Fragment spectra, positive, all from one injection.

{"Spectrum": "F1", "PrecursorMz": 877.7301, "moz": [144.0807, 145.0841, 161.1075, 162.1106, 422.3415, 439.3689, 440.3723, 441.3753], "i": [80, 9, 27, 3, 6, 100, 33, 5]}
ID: The ion at 439.3689 would be the monomer if this is a proton-bound dimer. By mass alone: 161.1075 C10H13N2+, 144.0807 C10H10N+. Formula: undetermined. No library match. It comes off at 9.4 min.

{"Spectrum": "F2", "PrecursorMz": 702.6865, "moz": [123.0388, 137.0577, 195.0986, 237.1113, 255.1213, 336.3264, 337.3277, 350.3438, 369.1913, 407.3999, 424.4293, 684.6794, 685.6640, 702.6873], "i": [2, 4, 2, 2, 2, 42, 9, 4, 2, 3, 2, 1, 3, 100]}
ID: Ion C45H88N3O2+, likely [M+H]+ of C45H87N3O2; structure open. It comes off at 9.7 min.
Peaks:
702.6873 precursor
407.3999 C26H51N2O+
336.3264 C22H42NO+
Possible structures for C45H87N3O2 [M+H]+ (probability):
CCCCCCCCC=CCCCCCCCCC(=O)NCCCCNCCCNC(=O)CCCCCCCCC=CCCCCCCCC (in silico) 0.13
not listed 0.87

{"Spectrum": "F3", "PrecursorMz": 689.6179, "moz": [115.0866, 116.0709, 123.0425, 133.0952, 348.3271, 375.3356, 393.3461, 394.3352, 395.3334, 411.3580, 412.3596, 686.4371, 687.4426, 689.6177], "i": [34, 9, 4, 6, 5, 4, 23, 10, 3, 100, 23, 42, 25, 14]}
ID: By mass alone: 116.0709 C5H10NO2+, 115.0866 C5H11N2O+. Formula: undetermined. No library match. It comes off at 11.6 min.

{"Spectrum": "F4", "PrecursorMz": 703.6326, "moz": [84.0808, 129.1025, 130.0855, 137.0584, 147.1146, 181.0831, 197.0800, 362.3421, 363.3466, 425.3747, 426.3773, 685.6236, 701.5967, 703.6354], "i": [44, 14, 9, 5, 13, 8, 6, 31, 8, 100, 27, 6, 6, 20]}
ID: By mass alone: 129.1025 C6H13N2O+, 84.0808 C5H10N+. Formula: undetermined. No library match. It comes off at 11.8 min.

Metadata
Mass spectrometer: maXis
Method: LC-MS/MS positive mode, maXis Q-ToF
Run type: standard
Material: synthetic N-acyl amide mixture from C19:1 fatty acid
Dataset: Synthetic mixtures of acyl amides
Tags: acyl amides, lipid
MassIVE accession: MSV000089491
